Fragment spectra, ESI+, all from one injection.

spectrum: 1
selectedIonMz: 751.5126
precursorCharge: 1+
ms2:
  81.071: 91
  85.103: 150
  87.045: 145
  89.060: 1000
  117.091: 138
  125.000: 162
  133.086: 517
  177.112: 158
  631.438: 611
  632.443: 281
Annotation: Small ions: 133.086 C6H13O3+, 117.091 C6H13O2+, 89.060 C4H9O2+, 87.045 C4H7O2+. Commonly read as 133.086 (polyethylene glycol unit), 89.060 (polyethylene glycol unit), though other structures fit. Observed at 328 s.

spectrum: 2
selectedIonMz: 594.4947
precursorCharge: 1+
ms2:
  87.045: 85  # C4H7O2+
  89.060: 153
  124.087: 48
  133.086: 71
  145.122: 1000  # C8H17O2+
  146.126: 89
  413.324: 194
  414.329: 72
  447.345: 74
  457.352: 45
Annotation: Best ion formula, uncertain: C32H68NO8+. This ion alone may not settle the call. Confidence 0.89. Observed at 359 s.

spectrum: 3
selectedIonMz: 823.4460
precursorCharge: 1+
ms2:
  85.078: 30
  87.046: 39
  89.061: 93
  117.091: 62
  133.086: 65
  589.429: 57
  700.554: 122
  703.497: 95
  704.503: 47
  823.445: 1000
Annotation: Best ion formula, uncertain: C41H68NaO15+. Observed at 367 s.

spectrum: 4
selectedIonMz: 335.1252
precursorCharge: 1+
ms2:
  81.071: 7
  85.103: 19
  89.060: 108
  91.055: 22  # C7H7+
  133.086: 32
  151.097: 73
  279.065: 6
  319.285: 26
  335.125: 1000  # C19H20NaO4+ precursor
Annotation: [M+Na]+ of C19H20O4; probably Benzyl butyl phthalate, CCCCOC(=O)c1ccccc1C(=O)OCc1ccccc1 or a near isomer. This ion alone may not settle the call. Confidence 0.89. Observed at 323 s.

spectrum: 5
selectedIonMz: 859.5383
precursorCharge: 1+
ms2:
  89.060: 124  # C4H9O2+
  95.086: 29  # C7H11+
  133.086: 57  # C6H13O3+
  195.123: 32  # C8H19O5+
  199.076: 33  # C13H11O2+
  299.162: 36
  363.310: 154  # C20H43O5+
  364.312: 56
  399.250: 50
  859.538: 1000  # C43H80NaO15+ precursor
Annotation: [M+Na]+ of C43H80O15; a weak lead is CCCCCCCCCc1ccc(OCCOCCOCCOCCOCCOCCOCCOCCOCCOCCOCCOCCOCCOCCO)cc1 or something close to it. This ion alone may not settle the call. Confidence 0.52. Observed at 322 s.

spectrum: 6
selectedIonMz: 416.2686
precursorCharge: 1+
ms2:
  85.102: 160  # C6H13+
  89.060: 1000  # C4H9O2+
  90.063: 43
  107.071: 69  # C4H11O3+
  133.086: 328  # C6H13O3+
  151.096: 927  # C6H15O4+
  152.100: 67
  199.073: 48
  319.284: 797  # C18H39O4+ loss of H3NO3S
  320.287: 195
Annotation: [M+NH4]+ of C18H38O7S; probably 2-[2-(2-dodecoxyethoxy)ethoxy]ethyl hydrogen sulfate, CCCCCCCCCCCCOCCOCCOCCOS(=O)(=O)O or a near isomer. Confidence 0.70. Observed at 321 s.
Possible structures for C18H38O7S [M+NH4]+ (probability): 2-[2-(2-dodecoxyethoxy)ethoxy]ethyl hydrogen sulfate, CCCCCCCCCCCCOCCOCCOCCOS(=O)(=O)O 0.70; other 0.30

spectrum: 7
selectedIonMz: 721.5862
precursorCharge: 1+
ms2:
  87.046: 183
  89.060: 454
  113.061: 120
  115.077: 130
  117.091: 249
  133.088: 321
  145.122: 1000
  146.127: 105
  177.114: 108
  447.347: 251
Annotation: Small ions: 117.091 C6H13O2+, 89.060 C4H9O2+. Commonly read as 89.060 (polyethylene glycol unit), though other structures fit. Observed at 388 s.

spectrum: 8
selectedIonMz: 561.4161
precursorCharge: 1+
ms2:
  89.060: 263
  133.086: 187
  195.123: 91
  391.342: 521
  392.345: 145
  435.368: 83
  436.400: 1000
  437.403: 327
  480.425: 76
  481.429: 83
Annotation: Small ions: 133.086 C6H13O3+, 89.060 C4H9O2+. Commonly read as 133.086 (polyethylene glycol unit), 89.060 (polyethylene glycol unit), though other structures fit. Observed at 359 s.

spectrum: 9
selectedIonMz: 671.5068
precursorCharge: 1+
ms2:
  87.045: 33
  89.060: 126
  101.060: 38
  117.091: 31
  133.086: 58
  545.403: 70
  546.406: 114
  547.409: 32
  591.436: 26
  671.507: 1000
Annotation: Small ions: 133.086 C6H13O3+, 117.091 C6H13O2+, 101.060 C5H9O2+, 89.060 C4H9O2+, 87.045 C4H7O2+. Commonly read as 133.086 (polyethylene glycol unit), 89.060 (polyethylene glycol unit), though other structures fit. Observed at 369 s.

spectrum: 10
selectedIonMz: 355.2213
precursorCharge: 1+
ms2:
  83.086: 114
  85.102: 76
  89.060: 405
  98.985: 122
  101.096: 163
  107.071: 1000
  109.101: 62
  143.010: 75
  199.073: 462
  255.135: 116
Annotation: Small ions: 109.101 C8H13+, 107.071 C4H11O3+, 101.096 C6H13O+, 89.060 C4H9O2+, 85.102 C6H13+, 83.086 C6H11+. Commonly read as 89.060 (polyethylene glycol unit), though other structures fit. Observed at 317 s.

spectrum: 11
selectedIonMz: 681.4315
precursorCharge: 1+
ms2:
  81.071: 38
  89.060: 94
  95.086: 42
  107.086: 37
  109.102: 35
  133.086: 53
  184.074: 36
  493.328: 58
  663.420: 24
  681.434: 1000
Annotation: Mass differences fit H2O to 663.420. Ranked ion formulas (unconfirmed): C36H61N2O10+, score 0.58. The first would be C36H60N2O10 as [M+H]+. If C36H61N2O10+: fragment formulas: 663.420 C36H59N2O9+, 493.328 C27H45N2O6+, 109.102 C8H13+, 107.086 C8H11+, 95.086 C7H11+, 81.071 C6H9+. Observed at 332 s.

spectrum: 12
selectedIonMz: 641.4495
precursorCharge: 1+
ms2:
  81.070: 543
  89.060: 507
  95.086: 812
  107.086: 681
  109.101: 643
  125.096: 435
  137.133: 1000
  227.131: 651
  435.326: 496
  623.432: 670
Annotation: Small ions: 137.133 C10H17+, 125.096 C8H13O+, 109.101 C8H13+, 107.086 C8H11+, 95.086 C7H11+, 89.060 C4H9O2+, 81.070 C6H9+. Commonly read as 89.060 (polyethylene glycol unit), though other structures fit. Observed at 314 s.

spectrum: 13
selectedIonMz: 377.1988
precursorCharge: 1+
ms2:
  146.982: 24
  277.117: 35
  297.240: 1000  # C16H34NaO3+ loss of SO3
  298.243: 212
  321.143: 23
Annotation: C16H34NaO6S+; most likely C16H34O6S as [M+Na]+. No structure assigned. Confidence 0.78. Observed at 318 s.
Possible structures for C16H34O6S [M+Na]+ (probability): 2-(2-dodecoxyethoxy)ethyl hydrogen sulfate, CCCCCCCCCCCCOCCOCCOS(=O)(=O)O 0.45; other 0.55

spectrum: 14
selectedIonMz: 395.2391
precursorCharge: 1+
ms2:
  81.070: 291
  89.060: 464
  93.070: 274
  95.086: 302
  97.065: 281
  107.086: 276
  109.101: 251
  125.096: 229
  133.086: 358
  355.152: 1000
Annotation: Small ions: 133.086 C6H13O3+, 125.096 C8H13O+, 109.101 C8H13+, 107.086 C8H11+, 97.065 C6H9O+, 95.086 C7H11+, 93.070 C7H9+, 89.060 C4H9O2+, 81.070 C6H9+. Commonly read as 133.086 (polyethylene glycol unit), 89.060 (polyethylene glycol unit), though other structures fit. Observed at 310 s.

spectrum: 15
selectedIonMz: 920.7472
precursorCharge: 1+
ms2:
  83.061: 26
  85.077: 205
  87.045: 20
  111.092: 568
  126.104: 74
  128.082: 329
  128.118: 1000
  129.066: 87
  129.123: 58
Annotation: Small ions: 129.066 C5H9N2O2+, 128.118 C6H14N3+, 128.082 C5H10N3O+, 111.092 C6H11N2+, 85.077 C4H9N2+. Observed at 411 s.

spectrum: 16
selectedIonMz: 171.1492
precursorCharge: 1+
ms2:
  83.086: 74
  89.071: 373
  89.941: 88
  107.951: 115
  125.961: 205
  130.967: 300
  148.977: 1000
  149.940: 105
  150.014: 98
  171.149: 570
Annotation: Best ion formula, uncertain: C9H19N2O+. The call may need more than this one scan. Much of the strong signal is not assigned to this ion. Observed at 540 s.

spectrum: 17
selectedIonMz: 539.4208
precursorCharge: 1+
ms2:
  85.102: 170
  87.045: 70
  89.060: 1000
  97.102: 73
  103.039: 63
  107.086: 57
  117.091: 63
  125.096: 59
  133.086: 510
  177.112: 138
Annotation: Small ions: 133.086 C6H13O3+, 125.096 C8H13O+, 117.091 C6H13O2+, 107.086 C8H11+, 103.039 C4H7O3+, 97.102 C7H13+, 89.060 C4H9O2+, 87.045 C4H7O2+, 85.102 C6H13+. Commonly read as 133.086 (polyethylene glycol unit), 89.060 (polyethylene glycol unit), though other structures fit. Observed at 332 s.

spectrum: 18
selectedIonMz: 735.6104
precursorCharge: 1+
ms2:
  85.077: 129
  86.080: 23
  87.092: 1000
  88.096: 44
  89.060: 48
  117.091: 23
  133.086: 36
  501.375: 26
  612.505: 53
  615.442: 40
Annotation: Small ions: 87.092 C4H11N2+, 85.077 C4H9N2+. Ranked ion formulas (unconfirmed): C40H83N2O9+, score 0.21. Observed at 370 s.

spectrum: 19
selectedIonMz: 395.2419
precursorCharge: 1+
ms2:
  85.077: 37
  89.061: 46  # C4H9O2+
  110.072: 41
  206.120: 113
  303.234: 125
  331.184: 45
  349.234: 354  # C19H34NaO4+ loss of CH2O2
  350.243: 53
  355.201: 40
  395.242: 1000  # C20H36NaO6+ precursor
Annotation: Best ion formula, uncertain: C20H36NaO6+. Confidence 0.66. Observed at 415 s.

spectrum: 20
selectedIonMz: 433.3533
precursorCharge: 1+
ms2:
  81.071: 113  # C6H9+
  89.060: 220
  93.070: 97  # C7H9+
  95.086: 124  # C7H11+
  107.086: 123  # C8H11+
  109.102: 109  # C8H13+
  133.086: 103
  145.122: 1000  # C8H17O2+
  201.148: 166  # C11H21O3+
  399.275: 109
Annotation: Best ion formula, uncertain: C24H49O6+. This ion alone may not settle the call. Confidence 0.52. Observed at 329 s.

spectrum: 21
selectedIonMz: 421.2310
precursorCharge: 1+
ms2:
  89.060: 76  # C4H9O2+
  146.982: 360  # C2H5NaO4P+
  203.044: 68  # C6H13NaO4P+
  221.055: 120  # C6H15NaO5P+
  227.200: 110  # C14H27O2+ loss of C4H12NaO5P
  321.144: 303  # C12H27NaO6P+ loss of C6H12O
  322.147: 49
  341.266: 573  # C18H38NaO4+ loss of HPO3
  342.269: 136
  421.232: 1000  # C18H39NaO7P+ precursor
Annotation: Likely Tri(butoxyethyl)phosphate, CCCCOCCOP(=O)(OCCOCCCC)OCCOCCCC (C18H39O7P, [M+Na]+). Likely class: Organic phosphoric acids and derivatives. Confidence 0.83. Observed at 326 s.
Possible structures for C18H39O7P [M+Na]+ (probability): Tri(butoxyethyl)phosphate, CCCCOCCOP(=O)(OCCOCCCC)OCCOCCCC 0.83; other 0.17

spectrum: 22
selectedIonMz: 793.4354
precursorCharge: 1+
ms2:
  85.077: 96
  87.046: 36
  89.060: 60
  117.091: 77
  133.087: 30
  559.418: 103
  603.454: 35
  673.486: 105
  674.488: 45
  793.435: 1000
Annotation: Small ions: 117.091 C6H13O2+, 89.060 C4H9O2+, 85.077 C4H9N2+. Commonly read as 89.060 (polyethylene glycol unit), though other structures fit. Observed at 382 s.

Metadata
Study organism: Homo sapiens
Mass spectrometer: Q Exactive
Preparation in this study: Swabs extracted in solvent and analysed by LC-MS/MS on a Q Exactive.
This injection: material: car surface swab; area: driver
Study: MS Group 3 through 3
Repository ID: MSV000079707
